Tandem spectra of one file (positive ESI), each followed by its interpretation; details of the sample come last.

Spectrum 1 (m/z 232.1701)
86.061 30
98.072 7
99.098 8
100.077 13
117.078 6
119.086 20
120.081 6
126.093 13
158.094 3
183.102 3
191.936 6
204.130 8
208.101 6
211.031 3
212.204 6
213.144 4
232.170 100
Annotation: The ion is C15H22NO+. A better scan would help confirm this. Retention time: 225 s.

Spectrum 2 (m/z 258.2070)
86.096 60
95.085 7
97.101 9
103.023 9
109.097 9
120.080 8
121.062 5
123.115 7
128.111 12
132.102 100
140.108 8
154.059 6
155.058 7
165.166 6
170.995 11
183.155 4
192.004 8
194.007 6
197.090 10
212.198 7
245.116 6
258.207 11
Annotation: Tentatively Leu-C8:0, CCCCCCCC(=O)NC(CC(C)C)C(=O)O or a related isomer (C14H27NO3, [M+H]+). Class: Carboxylic acids and derivatives. Estimated probability 0.51. Retention time: 227 s.
Possible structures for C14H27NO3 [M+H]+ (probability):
Leu-C8:0, CCCCCCCC(=O)NC(CC(C)C)C(=O)O: 0.25
2-(6-methylheptanoylamino)hexanoic acid, CCCCC(NC(=O)CCCCC(C)C)C(=O)O: 0.10
CCC(C)CCCC(=O)NC(CC(C)C)C(=O)O (in silico): 0.03
3-methyl-2-(octanoylamino)pentanoic acid, CCCCCCCC(=O)NC(C(=O)O)C(C)CC (in silico): 0.03
not listed: 0.59
Peak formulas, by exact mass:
86.096 C5H12N+
95.085 C7H11+
97.101 C7H13+
132.102 C6H14NO2+
258.207 C14H28NO3+ (precursor)

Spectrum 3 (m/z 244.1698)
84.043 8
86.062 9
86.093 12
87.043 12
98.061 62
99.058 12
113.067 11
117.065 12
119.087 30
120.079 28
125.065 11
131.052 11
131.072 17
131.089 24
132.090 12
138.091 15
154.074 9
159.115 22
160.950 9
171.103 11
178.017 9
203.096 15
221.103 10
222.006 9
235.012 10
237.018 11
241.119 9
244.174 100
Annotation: No confident match or formula. Retention time: 228 s.

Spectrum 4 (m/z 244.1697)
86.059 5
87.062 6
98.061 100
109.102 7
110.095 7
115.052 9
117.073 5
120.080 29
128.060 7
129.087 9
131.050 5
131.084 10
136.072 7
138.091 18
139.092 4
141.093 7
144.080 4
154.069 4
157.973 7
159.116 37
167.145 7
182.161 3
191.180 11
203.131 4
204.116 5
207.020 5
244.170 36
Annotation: Likely formula C16H21NO ([M+H]+, ion C16H22NO+). Estimated probability 0.76. Retention time: 229 s.
Peak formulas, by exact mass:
86.059 C4H8NO+
98.061 C5H8NO+
109.102 C8H13+
110.095 C7H12N+
138.091 C8H12NO+
144.080 C10H10N+
159.116 C12H15+ loss of C4H7NO
244.170 C16H22NO+ (precursor)

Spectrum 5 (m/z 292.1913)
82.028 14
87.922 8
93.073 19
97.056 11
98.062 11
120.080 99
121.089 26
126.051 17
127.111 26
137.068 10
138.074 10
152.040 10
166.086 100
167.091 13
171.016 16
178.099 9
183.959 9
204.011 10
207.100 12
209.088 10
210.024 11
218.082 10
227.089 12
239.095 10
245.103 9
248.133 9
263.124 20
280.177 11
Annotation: Tentatively Phe-C8:0, CCCCCCCC(=O)NC(Cc1ccccc1)C(=O)O or a related isomer (C17H25NO3, [M+H]+). Class: Carboxylic acids and derivatives. Estimated probability 0.68. Retention time: 231 s.
Possible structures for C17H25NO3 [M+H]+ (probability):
Phe-C8:0, CCCCCCCC(=O)NC(Cc1ccccc1)C(=O)O: 0.32
not listed: 0.68
Peak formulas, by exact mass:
82.028 C4H4NO+
121.089 C8H11N+•
127.111 C8H15O+
166.086 C9H12NO2+
207.100 C12H15O3+ loss of C5H11N

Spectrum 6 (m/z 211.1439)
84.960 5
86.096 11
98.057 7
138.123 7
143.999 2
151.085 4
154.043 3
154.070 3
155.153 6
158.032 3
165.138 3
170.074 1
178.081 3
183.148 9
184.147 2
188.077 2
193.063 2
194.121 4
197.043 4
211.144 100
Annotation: Tentatively Cyclo(proline-leucine), CC(C)CC1NC(=O)C2CCCN2C1=O or a related isomer (C11H18N2O2, [M+H]+). Retention time: 235 s.

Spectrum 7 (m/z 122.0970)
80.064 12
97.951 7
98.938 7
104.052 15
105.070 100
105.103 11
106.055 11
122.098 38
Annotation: The ion is C8H12N+. A better scan would help confirm this. Estimated probability 0.98. Retention time: 236 s.
Peak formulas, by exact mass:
105.070 C8H9+ loss of NH3

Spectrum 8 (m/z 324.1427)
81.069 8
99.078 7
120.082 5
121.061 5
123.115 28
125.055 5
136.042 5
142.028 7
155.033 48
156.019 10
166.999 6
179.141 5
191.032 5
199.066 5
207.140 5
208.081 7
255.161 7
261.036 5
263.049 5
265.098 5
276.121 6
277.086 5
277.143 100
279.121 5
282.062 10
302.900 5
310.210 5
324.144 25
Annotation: Tentative composition C14H23NNaO6+. A better scan would help confirm this. Retention time: 239 s.

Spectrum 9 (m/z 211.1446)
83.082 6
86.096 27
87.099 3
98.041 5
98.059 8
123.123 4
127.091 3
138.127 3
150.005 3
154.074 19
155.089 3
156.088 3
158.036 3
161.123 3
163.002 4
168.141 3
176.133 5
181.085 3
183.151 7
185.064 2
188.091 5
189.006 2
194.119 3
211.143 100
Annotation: Tentatively Cyclo(proline-leucine), CC(C)CC1NC(=O)C2CCCN2C1=O or a related isomer (C11H18N2O2, [M+H]+). Retention time: 241 s.

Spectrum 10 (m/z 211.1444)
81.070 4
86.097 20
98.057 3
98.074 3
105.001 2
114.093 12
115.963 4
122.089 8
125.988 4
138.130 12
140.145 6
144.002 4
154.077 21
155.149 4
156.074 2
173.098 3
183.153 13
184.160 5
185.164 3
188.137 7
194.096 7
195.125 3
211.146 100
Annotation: Fragments with one fitting formula: 86.097 C5H12N+, 81.070 C6H9+. Retention time: 241 s.

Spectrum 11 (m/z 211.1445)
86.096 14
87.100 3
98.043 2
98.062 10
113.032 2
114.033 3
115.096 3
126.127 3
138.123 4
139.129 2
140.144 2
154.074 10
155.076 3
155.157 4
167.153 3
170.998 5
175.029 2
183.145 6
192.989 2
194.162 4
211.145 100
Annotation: Tentatively Cyclo(proline-leucine), CC(C)CC1NC(=O)C2CCCN2C1=O or a related isomer (C11H18N2O2, [M+H]+). Retention time: 242 s.

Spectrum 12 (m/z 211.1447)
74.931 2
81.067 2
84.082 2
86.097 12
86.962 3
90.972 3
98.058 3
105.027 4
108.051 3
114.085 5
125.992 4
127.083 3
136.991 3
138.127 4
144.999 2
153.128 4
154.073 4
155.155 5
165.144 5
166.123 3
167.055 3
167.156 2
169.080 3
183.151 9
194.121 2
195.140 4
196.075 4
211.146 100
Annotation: Mass differences fit CH3NO to 166.123. Fragments with one fitting formula: 166.123 C10H16NO+, 155.155 C9H19N2+, 153.128 C10H17O+, 138.127 C9H16N+, 86.097 C5H12N+. Retention time: 244 s.

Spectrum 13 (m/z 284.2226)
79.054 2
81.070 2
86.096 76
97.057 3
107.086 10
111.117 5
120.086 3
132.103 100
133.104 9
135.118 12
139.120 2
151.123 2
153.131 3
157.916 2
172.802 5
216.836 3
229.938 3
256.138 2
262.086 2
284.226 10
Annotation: Likely formula C16H29NO3 ([M+H]+, ion C16H30NO3+). Class: Carboxylic acids and derivatives. A better scan would help confirm this. Estimated probability 0.78. Retention time: 245 s.
Peak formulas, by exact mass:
86.096 C5H12N+
107.086 C8H11+
111.117 C8H15+
132.103 C6H14NO2+

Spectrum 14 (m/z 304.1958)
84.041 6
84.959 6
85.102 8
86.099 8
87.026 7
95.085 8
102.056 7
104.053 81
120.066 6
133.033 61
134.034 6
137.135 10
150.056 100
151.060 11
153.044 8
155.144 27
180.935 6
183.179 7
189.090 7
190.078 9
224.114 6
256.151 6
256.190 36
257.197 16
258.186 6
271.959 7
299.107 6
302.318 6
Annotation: The ion is C15H30NO3S+. A better scan would help confirm this. Retention time: 246 s.

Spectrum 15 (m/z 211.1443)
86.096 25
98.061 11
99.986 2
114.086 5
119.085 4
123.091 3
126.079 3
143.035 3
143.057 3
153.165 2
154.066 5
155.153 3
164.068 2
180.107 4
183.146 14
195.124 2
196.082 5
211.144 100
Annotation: The ion is C11H19N2O2+. Retention time: 247 s.

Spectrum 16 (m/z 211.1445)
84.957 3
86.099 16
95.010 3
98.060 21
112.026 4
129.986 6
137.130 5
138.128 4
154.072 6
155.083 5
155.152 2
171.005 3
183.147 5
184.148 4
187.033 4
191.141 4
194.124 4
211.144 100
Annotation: The ion is C11H19N2O2+. Retention time: 248 s.

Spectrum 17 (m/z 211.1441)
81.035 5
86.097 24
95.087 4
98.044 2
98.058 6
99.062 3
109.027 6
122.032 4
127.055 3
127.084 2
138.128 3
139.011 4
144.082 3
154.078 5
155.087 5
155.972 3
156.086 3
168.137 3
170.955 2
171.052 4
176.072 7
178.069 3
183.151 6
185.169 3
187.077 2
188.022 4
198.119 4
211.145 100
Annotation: Likely formula C11H18N2O2 ([M+H]+, ion C11H19N2O2+). Retention time: 251 s.

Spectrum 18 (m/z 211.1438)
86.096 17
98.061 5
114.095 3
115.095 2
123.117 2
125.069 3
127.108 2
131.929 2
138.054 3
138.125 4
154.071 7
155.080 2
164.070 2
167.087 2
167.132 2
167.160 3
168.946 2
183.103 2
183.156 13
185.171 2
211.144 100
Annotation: Tentative composition C11H19N2O2+. Retention time: 253 s.

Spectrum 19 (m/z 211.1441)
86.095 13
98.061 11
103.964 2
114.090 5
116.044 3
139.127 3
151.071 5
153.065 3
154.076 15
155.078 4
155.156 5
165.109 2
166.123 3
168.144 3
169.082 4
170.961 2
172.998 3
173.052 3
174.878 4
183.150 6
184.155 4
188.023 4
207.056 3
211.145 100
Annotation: Mass differences fit CO to 183.150, CH3NO to 166.123. Fragments with one fitting formula: 166.123 C10H16NO+. Retention time: 254 s.

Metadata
Instrument: maXis
Method: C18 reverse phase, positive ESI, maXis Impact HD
Run type: blank
Study: HMP cultures full set
Accession: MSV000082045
